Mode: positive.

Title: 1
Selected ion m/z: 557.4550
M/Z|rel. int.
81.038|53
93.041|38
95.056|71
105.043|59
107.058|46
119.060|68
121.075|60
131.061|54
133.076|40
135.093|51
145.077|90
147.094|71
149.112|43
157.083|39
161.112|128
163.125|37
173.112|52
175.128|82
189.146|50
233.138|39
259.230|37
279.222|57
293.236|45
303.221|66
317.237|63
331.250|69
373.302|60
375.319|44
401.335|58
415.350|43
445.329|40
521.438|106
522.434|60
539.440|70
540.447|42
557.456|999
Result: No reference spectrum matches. No formula scored well. Fragments with one fitting formula: 133.076 C8H9N2+, 119.060 C7H7N2+. Retention time: 5.1 min.

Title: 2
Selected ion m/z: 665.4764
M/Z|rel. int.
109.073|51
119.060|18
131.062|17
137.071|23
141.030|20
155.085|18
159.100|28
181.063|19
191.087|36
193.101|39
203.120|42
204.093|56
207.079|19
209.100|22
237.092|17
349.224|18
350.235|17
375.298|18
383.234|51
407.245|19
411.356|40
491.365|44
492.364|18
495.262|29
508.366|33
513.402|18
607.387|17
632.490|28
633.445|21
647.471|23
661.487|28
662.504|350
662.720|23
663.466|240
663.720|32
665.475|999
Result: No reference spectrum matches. No formula scored well. Fragments with one fitting formula: 137.071 C7H9N2O+, 119.060 C7H7N2+. Retention time: 7.5 min.

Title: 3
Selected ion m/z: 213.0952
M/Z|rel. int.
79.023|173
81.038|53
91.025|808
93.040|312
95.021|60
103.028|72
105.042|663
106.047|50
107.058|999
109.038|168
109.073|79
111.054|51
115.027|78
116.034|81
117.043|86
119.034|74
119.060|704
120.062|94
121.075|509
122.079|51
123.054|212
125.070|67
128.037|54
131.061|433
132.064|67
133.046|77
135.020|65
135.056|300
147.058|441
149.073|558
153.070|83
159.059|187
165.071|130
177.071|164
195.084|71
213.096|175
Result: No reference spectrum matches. No formula scored well. Fragments with one fitting formula: 116.034 C4H6NO3+. Retention time: 2.2 min.

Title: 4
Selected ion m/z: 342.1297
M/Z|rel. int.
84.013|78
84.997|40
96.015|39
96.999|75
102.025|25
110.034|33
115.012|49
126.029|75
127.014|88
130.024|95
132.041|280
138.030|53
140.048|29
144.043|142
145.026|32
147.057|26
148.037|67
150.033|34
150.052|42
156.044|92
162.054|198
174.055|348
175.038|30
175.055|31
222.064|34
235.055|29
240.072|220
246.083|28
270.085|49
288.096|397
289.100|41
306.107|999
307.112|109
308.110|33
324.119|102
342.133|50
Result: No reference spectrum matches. No formula scored well. Neutral losses: H2O to 324.119, 2 H2O to 306.107. Retention time: 0.2 min.

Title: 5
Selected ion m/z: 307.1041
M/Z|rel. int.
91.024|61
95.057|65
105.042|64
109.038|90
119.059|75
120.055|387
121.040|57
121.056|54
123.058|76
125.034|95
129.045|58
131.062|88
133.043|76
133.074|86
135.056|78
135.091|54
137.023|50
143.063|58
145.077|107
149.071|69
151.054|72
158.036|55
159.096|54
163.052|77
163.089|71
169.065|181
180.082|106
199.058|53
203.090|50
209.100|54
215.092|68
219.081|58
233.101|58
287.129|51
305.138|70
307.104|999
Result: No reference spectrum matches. No formula scored well. Fragments with one fitting formula: 129.045 C8H5N2+, 125.034 C5H5N2O2+. Retention time: 2.7 min.

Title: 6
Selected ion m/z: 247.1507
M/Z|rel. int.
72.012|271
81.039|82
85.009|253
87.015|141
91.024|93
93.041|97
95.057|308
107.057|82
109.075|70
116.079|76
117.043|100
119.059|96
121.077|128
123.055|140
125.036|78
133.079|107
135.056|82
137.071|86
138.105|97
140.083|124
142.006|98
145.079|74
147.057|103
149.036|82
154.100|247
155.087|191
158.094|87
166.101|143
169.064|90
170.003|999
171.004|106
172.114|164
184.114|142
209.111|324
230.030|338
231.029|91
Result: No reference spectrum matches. No formula scored well. Fragments with one fitting formula: 137.071 C7H9N2O+. Retention time: 2.8 min.

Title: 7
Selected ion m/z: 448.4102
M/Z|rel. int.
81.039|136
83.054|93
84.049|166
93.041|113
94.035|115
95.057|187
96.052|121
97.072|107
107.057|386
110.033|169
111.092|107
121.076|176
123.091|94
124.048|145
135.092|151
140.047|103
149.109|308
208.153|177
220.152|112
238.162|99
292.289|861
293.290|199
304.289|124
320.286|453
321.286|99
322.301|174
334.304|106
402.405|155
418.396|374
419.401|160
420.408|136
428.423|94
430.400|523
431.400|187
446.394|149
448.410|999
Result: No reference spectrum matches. No formula scored well. Neutral losses: H2O to 430.400, CH2O2 to 402.405. Fragments with one fitting formula: 135.092 C8H11N2+, 123.091 C7H11N2+, 121.076 C7H9N2+, 111.092 C6H11N2+. Retention time: 8.0 min.

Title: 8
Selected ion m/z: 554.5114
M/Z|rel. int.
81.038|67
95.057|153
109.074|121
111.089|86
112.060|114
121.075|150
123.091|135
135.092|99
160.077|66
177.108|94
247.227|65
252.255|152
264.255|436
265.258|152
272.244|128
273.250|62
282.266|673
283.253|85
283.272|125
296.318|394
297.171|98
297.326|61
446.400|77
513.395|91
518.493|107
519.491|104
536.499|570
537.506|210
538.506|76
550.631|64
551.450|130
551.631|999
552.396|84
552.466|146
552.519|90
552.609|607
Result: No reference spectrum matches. No formula scored well. Neutral losses: H2O to 536.499. Fragments with one fitting formula: 123.091 C7H11N2+. Retention time: 7.7 min.

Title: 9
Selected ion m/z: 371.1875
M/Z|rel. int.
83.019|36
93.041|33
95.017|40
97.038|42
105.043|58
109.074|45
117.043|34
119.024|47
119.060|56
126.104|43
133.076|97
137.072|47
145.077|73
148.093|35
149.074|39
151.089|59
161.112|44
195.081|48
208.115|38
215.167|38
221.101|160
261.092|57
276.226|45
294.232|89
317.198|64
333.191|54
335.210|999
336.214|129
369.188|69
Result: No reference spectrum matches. No formula scored well. Neutral losses: HCl to 335.210. Fragments with one fitting formula: 133.076 C8H9N2+, 119.060 C7H7N2+. Retention time: 4.7 min.

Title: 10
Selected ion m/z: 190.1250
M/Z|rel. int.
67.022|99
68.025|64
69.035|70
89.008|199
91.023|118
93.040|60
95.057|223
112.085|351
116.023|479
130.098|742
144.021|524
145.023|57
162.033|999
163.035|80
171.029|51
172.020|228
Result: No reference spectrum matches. No formula scored well. Retention time: 2.1 min.

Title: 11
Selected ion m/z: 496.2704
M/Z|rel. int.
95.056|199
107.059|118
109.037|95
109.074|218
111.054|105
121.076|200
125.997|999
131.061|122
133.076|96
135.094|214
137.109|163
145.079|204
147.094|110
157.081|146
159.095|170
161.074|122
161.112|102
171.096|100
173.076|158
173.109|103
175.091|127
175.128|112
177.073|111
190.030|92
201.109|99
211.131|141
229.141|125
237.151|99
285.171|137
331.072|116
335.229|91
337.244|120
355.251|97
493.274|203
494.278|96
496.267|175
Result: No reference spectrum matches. No formula scored well. Fragments with one fitting formula: 133.076 C8H9N2+, 131.061 C8H7N2+, 121.076 C7H9N2+. Retention time: 3.8 min.

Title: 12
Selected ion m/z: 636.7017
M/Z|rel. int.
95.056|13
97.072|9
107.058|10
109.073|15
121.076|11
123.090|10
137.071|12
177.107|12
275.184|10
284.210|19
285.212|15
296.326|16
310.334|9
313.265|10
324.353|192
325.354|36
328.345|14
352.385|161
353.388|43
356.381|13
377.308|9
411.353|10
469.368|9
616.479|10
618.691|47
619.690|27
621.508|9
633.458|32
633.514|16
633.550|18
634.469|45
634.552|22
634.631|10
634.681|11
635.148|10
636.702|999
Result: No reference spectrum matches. No formula scored well. Neutral losses: H2O to 618.691. Fragments with one fitting formula: 137.071 C7H9N2O+, 121.076 C7H9N2+. Retention time: 7.3 min.

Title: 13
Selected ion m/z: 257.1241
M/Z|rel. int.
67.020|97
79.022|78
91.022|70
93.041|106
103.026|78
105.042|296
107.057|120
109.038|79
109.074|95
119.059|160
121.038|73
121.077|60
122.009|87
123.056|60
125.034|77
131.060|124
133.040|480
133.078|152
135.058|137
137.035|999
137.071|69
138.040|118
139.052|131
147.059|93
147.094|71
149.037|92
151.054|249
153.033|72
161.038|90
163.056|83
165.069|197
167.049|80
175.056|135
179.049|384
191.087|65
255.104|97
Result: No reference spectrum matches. No formula scored well. Fragments with one fitting formula: 137.071 C7H9N2O+, 131.060 C8H7N2+, 125.034 C5H5N2O2+. Retention time: 2.6 min.

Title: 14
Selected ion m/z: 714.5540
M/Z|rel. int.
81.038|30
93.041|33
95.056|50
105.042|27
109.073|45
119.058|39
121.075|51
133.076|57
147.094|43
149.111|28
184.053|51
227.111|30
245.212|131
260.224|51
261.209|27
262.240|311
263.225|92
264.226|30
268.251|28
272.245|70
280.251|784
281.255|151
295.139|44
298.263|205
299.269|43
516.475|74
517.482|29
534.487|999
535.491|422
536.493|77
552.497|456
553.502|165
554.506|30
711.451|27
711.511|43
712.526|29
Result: Ion formula probably C40H76NO9+. Retention time: 6.3 min.

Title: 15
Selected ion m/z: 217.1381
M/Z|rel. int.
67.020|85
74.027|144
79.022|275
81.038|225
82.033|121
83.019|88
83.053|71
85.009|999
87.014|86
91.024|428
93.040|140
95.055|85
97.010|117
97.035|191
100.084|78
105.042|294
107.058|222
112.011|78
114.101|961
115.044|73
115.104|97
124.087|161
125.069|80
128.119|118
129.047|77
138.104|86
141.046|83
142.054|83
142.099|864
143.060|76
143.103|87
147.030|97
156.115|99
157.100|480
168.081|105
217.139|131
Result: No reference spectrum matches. No formula scored well. Retention time: 3.0 min.

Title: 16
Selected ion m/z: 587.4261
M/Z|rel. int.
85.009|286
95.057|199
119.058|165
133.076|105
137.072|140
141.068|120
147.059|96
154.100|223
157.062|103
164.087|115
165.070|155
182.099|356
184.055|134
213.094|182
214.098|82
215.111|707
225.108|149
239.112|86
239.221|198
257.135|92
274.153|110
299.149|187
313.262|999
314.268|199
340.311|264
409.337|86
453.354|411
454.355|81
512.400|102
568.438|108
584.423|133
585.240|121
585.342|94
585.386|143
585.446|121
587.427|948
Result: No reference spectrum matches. No formula scored well. Fragments with one fitting formula: 133.076 C8H9N2+. Retention time: 5.6 min.

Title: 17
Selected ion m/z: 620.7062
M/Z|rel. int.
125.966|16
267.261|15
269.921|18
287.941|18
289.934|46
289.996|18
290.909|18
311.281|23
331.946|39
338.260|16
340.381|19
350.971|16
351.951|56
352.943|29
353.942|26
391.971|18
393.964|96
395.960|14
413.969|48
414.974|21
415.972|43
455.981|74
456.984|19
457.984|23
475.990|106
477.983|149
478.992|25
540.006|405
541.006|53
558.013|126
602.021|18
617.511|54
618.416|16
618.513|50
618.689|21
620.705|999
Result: Likely inorganic or metal-containing ion. Retention time: 8.9 min.

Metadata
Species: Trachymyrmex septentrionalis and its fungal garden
MS platform: impact HD
Study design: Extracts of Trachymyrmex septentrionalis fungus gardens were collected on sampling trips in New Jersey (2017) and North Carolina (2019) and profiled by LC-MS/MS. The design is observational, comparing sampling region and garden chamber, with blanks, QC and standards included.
Material: fungus garden
Extract: dichloromethane:methanol 2:1
Latitude and longitude as deposited: 39.71 N, 74.66 W
Project: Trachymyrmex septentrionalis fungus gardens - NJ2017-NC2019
